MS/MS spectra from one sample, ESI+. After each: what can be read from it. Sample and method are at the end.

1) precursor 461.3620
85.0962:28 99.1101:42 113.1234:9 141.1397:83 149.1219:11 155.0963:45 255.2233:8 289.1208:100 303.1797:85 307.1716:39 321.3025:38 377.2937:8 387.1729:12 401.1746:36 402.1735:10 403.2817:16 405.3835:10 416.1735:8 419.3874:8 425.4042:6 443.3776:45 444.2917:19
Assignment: Best ion formula, uncertain: C29H49O4+. This scan alone may not settle the call. Some main peaks are unassigned, so the spectrum may be mixed. It comes off at 5085 s.

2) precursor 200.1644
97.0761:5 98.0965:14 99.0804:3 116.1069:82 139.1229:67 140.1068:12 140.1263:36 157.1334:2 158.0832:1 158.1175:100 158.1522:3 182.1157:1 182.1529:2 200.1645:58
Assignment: Ion C11H22NO2+, likely [M+H]+ of C11H21NO2; structure open. Estimated probability 0.74. It comes off at 5044 s.
Assigned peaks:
  200.1645 = precursor
  158.1175 = C8H16NO2+ (C3H6 lost)
  140.1068 = C8H14NO+ (C3H8O lost)
  116.1069 = C6H14NO+ (C5H8O lost)
  98.0965 = C6H12N+ (C5H10O2 lost)

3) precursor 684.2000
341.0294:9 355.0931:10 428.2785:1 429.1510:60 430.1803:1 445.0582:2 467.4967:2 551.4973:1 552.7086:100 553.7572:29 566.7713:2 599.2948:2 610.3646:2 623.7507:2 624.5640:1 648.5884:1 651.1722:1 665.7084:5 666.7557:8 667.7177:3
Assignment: Likely siloxane background ion. This scan alone may not settle the call. Estimated probability 0.93. It comes off at 5056 s.

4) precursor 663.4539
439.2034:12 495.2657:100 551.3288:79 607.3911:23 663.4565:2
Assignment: [M+H]+ of C42H63O4P, probably Tris(2,4-di-tert-butylphenyl)phosphate, CC(C)(C)c1ccc(OP(=O)(Oc2ccc(C(C)(C)C)cc2C(C)(C)C)Oc2ccc(C(C)(C)C)cc2C(C)(C)C)c(C(C)(C)C)c1. Estimated probability 0.80. It comes off at 5089 s.
Assigned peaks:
  663.4565 = precursor
  607.3911 = C38H56O4P+ (C4H8 lost)
  551.3288 = C34H48O4P+ (C8H16 lost)
  495.2657 = C30H40O4P+ (C12H24 lost)
  439.2034 = C26H32O4P+
Possible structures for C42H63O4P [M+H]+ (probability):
  Tris(2,4-di-tert-butylphenyl)phosphate, CC(C)(C)c1ccc(OP(=O)(Oc2ccc(C(C)(C)C)cc2C(C)(C)C)Oc2ccc(C(C)(C)C)cc2C(C)(C)C)c(C(C)(C)C)c1, p=0.80
  tris(3,5-ditert-butylphenyl) phosphate, CC(C)(C)c1cc(OP(=O)(Oc2cc(C(C)(C)C)cc(C(C)(C)C)c2)Oc2cc(C(C)(C)C)cc(C(C)(C)C)c2)cc(C(C)(C)C)c1, p=0.04
  not listed, p=0.16

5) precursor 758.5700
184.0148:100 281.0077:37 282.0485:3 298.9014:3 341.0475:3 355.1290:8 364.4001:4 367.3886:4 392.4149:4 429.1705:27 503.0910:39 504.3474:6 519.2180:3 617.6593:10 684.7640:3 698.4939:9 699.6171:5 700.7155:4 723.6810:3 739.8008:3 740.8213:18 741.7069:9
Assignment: Best ion formula, uncertain: C42H81NO8P+. It comes off at 5026 s.

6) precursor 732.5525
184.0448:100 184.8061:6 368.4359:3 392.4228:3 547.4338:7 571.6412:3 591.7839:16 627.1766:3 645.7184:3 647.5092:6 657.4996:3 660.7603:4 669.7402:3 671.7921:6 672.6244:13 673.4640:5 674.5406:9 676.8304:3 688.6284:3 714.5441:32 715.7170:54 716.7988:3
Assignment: Best ion formula, uncertain: C40H79NO8P+. It comes off at 5095 s.

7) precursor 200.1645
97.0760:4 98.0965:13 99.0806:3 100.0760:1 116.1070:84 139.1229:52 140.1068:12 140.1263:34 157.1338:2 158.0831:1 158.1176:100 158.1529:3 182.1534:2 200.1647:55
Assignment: Ion C11H22NO2+, likely [M+H]+ of C11H21NO2; structure open. Estimated probability 0.74. It comes off at 5111 s.
Assigned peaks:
  200.1647 = precursor
  158.1176 = C8H16NO2+ (C3H6 lost)
  140.1068 = C8H14NO+ (C3H8O lost)
  116.1070 = C6H14NO+ (C5H8O lost)
  98.0965 = C6H12N+ (C5H10O2 lost)

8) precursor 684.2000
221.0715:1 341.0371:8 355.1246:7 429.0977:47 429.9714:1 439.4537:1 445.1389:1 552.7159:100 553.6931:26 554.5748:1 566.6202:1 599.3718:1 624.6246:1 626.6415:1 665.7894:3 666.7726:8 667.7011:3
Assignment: Likely siloxane background ion. This scan alone may not settle the call. Estimated probability 0.93. It comes off at 5125 s.

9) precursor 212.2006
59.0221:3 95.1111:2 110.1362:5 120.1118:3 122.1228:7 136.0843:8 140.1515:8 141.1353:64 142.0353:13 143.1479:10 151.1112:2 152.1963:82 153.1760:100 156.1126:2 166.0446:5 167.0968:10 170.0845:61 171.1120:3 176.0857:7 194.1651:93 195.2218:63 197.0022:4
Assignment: Best ion formula, uncertain: C13H26NO+. Some main peaks are unassigned, so the spectrum may be mixed. It comes off at 5061 s.

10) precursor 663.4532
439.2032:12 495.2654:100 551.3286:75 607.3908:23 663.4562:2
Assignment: [M+H]+ of C42H63O4P, probably Tris(2,4-di-tert-butylphenyl)phosphate, CC(C)(C)c1ccc(OP(=O)(Oc2ccc(C(C)(C)C)cc2C(C)(C)C)Oc2ccc(C(C)(C)C)cc2C(C)(C)C)c(C(C)(C)C)c1. Class: Organic phosphoric acids and derivatives. Estimated probability 0.80. It comes off at 5023 s.
Assigned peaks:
  663.4562 = precursor
  607.3908 = C38H56O4P+ (C4H8 lost)
  551.3286 = C34H48O4P+ (C8H16 lost)
  495.2654 = C30H40O4P+ (C12H24 lost)
  439.2032 = C26H32O4P+
Possible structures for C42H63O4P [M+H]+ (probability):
  Tris(2,4-di-tert-butylphenyl)phosphate, CC(C)(C)c1ccc(OP(=O)(Oc2ccc(C(C)(C)C)cc2C(C)(C)C)Oc2ccc(C(C)(C)C)cc2C(C)(C)C)c(C(C)(C)C)c1, p=0.80
  tris(3,5-ditert-butylphenyl) phosphate, CC(C)(C)c1cc(OP(=O)(Oc2cc(C(C)(C)C)cc(C(C)(C)C)c2)Oc2cc(C(C)(C)C)cc(C(C)(C)C)c2)cc(C(C)(C)C)c1, p=0.04
  not listed, p=0.16

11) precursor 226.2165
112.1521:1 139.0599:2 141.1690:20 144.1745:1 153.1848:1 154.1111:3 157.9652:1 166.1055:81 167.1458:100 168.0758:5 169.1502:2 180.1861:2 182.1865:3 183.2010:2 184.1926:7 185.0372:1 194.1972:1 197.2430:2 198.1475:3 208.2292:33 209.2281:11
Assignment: Best ion formula, uncertain: C14H28NO+. This scan alone may not settle the call. Some main peaks are unassigned, so the spectrum may be mixed. It comes off at 5070 s.

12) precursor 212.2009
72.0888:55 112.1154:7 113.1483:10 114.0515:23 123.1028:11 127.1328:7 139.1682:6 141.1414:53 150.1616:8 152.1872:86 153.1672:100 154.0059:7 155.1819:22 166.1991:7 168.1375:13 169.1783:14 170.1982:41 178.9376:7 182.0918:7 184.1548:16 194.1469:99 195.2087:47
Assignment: Best ion formula, uncertain: C13H26NO+. This scan alone may not settle the call. Some main peaks are unassigned, so the spectrum may be mixed. It comes off at 5128 s.

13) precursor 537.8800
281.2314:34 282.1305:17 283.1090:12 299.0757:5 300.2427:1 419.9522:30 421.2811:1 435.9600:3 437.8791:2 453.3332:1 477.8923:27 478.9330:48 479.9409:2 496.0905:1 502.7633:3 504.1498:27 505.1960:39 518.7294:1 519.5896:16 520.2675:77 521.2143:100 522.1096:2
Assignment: Likely inorganic or metal-containing ion. This scan alone may not settle the call. Estimated probability 0.78. It comes off at 5015 s.

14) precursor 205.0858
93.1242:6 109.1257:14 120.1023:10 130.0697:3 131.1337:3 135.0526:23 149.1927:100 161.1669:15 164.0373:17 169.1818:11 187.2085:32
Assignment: Best ion formula, uncertain: C12H13O3+. This scan alone may not settle the call. Some main peaks are unassigned, so the spectrum may be mixed. It comes off at 5118 s.

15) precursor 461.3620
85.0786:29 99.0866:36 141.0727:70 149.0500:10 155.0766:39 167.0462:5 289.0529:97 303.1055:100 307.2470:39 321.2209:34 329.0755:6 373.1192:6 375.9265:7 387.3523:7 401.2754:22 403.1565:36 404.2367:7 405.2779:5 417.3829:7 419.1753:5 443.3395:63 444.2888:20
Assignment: Best ion formula, uncertain: C29H49O4+. This scan alone may not settle the call. Some main peaks are unassigned, so the spectrum may be mixed. It comes off at 5019 s.

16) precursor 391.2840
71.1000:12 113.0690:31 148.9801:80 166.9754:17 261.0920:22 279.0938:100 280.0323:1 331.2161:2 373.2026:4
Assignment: Best ion formula, uncertain: C24H39O4+. This scan alone may not settle the call. Some main peaks are unassigned, so the spectrum may be mixed. It comes off at 5143 s.

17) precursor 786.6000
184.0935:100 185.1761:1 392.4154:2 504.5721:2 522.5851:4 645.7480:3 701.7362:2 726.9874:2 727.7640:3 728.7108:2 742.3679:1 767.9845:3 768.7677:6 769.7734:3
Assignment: Best ion formula, uncertain: C44H85NO8P+. This scan alone may not settle the call. It comes off at 5081 s.

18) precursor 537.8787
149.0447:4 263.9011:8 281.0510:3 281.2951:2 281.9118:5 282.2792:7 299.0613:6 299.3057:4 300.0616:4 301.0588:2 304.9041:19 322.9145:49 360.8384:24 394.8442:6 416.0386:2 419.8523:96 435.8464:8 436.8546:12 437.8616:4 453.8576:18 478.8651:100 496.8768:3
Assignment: Likely inorganic or metal-containing ion. Estimated probability 0.80. It comes off at 5144 s.

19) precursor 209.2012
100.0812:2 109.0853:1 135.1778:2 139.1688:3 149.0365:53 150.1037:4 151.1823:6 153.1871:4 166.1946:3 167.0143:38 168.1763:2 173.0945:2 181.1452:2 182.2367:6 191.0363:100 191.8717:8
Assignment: Best ion formula, uncertain: C13H25N2+. This scan alone may not settle the call. Some main peaks are unassigned, so the spectrum may be mixed. It comes off at 5074 s.

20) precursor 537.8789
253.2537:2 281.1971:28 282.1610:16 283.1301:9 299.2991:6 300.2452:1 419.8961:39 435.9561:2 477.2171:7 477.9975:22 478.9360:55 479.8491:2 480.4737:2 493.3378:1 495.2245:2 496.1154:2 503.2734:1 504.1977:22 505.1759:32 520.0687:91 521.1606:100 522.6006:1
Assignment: Likely inorganic or metal-containing ion. This scan alone may not settle the call. Estimated probability 0.78. It comes off at 5078 s.

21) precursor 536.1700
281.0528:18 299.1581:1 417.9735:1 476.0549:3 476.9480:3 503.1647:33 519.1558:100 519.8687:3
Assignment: Likely siloxane background ion. This scan alone may not settle the call. Estimated probability 0.93. It comes off at 5127 s.

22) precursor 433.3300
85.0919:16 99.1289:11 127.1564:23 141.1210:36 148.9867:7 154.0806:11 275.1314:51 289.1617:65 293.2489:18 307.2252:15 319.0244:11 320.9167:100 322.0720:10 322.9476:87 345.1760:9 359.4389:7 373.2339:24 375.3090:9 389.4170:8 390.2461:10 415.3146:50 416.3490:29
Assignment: Best ion formula, uncertain: C27H45O4+. Some main peaks are unassigned, so the spectrum may be mixed. It comes off at 5119 s.

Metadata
Species: Homo sapiens
Instrument: LTQ Orbitrap Velos
Preparation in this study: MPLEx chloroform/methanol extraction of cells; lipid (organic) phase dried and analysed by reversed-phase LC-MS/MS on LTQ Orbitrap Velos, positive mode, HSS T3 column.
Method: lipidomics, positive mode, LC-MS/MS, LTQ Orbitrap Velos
Treatment: icMERS-CoV infection
Time: 12 h
Extract: MPLEx chloroform/methanol, lipid phase
Material: primary human airway epithelial cells
Data set: Primary human airway epithelial cells lipidome response to an icMERS coronavirus
